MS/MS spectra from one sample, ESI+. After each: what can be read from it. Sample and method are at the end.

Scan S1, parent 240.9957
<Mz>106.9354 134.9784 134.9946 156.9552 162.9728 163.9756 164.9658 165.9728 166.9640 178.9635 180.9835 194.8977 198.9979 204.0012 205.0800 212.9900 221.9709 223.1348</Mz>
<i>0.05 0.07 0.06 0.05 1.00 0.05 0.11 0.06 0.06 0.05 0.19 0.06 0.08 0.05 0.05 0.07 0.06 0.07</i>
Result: Likely inorganic or metal-containing ion. Estimated probability 0.80. RT = 1.0 min

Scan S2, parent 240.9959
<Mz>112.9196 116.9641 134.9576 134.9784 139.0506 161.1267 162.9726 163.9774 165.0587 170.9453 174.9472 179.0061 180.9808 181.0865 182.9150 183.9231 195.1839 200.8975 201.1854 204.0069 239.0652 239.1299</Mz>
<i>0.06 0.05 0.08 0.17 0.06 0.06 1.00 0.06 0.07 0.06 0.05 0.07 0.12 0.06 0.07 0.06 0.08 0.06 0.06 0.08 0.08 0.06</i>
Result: Likely inorganic or metal-containing ion. This scan alone may not settle the call. Estimated probability 0.74. RT = 1.6 min

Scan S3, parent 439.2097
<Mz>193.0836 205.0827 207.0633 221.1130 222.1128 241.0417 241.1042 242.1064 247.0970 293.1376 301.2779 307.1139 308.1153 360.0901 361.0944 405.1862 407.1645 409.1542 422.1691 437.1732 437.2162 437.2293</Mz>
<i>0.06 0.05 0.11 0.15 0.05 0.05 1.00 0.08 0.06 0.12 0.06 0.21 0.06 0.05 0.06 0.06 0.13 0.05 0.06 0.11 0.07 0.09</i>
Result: Best ion formula, uncertain: C24H32NaO6+. Estimated probability 0.66. RT = 2.8 min.
Structure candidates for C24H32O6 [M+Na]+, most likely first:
schisandrin A, COc1cc2c(c(OC)c1OC)-c1c(cc(OC)c(OC)c1OC)CC(C)C(C)C2 (0.10)
none of these (0.90)
Peak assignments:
205.0827: C10H14NaO3+
221.1130: C11H18NaO3+
247.0970: C14H15O4+

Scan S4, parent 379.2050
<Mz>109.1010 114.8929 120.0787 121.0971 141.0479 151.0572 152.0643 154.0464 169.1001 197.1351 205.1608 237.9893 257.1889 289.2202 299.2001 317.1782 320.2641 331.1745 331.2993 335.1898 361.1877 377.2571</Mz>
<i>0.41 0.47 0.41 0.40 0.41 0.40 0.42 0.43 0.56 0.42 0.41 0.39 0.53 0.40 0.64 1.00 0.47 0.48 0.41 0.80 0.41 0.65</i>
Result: Best ion formula, uncertain: C23H32NaOS+. Another ion of the same compound would help confirm this. RT = 5.3 min

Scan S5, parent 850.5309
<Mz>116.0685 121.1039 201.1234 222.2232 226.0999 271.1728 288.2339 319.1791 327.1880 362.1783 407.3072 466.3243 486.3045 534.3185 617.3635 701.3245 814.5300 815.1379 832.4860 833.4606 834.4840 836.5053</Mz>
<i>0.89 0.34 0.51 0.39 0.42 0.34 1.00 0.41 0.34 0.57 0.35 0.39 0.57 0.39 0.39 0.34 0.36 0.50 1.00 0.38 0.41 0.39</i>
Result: Best ion formula, uncertain: C48H78NNaO8P+. Another ion of the same compound would help confirm this. Estimated probability 0.51. RT = 8.2 min.
Peak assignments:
201.1234: C12H18NaO+
222.2232: C15H28N+
288.2339: C19H30NO+

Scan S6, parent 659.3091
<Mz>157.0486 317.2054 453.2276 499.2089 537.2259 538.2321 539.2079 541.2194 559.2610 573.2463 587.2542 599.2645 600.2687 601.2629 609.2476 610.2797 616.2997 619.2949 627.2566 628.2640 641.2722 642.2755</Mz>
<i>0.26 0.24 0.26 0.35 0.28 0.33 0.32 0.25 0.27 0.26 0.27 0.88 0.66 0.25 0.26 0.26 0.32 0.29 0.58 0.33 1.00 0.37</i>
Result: Best ion formula, uncertain: C36H43N4O8+. The call may need more than this one scan. Estimated probability 0.61. RT = 9.7 min.
Peak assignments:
157.0486: C7H9O4+
317.2054: C15H29N2O5+
538.2321: C32H32N3O5+
559.2610: C31H35N4O6+
587.2542: C32H35N4O7+
600.2687: C34H38N3O7+
601.2629: C33H37N4O7+
616.2997: C35H42N3O7+
619.2949: C35H43N2O8+
628.2640: C35H38N3O8+

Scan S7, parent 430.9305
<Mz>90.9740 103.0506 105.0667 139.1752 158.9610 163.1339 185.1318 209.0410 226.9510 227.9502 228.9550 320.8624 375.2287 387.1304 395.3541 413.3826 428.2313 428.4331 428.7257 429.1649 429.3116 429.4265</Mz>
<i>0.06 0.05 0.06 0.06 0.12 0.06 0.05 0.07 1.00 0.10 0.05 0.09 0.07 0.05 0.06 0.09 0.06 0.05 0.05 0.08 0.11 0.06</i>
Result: Likely inorganic or metal-containing ion. This scan alone may not settle the call. Estimated probability 0.71. RT = 11.2 min

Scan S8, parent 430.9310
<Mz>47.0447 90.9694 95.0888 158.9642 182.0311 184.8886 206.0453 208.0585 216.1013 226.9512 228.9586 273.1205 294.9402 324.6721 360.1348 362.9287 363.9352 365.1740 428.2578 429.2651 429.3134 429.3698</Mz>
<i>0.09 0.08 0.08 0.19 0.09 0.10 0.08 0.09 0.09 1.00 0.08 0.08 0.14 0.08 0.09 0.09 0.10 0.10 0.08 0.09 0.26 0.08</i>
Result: Likely inorganic or metal-containing ion. This scan alone may not settle the call. Estimated probability 0.70. RT = 11.7 min

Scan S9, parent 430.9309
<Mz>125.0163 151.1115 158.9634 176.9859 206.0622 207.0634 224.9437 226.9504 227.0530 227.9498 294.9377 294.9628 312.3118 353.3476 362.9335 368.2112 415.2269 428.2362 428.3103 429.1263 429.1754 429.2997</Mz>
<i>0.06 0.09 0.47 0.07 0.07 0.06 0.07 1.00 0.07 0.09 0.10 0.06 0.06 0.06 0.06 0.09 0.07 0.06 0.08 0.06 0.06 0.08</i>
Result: Likely inorganic or metal-containing ion. Estimated probability 0.80. RT = 12.3 min

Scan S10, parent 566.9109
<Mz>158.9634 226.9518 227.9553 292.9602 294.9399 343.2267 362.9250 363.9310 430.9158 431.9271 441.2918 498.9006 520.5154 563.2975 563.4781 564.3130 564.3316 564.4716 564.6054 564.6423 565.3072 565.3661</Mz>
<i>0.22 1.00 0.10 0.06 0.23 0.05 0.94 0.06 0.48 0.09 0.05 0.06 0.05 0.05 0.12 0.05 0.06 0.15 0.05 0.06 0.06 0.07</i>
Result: Likely inorganic or metal-containing ion. Estimated probability 0.80. RT = 12.4 min

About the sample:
Species: Cyanobacteria
Mass spectrometer: maXis
Preparation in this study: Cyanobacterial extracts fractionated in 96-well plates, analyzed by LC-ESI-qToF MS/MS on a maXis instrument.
Method: LC-ESI-qToF MS/MS, maXis
Data set: Cyanobacteria
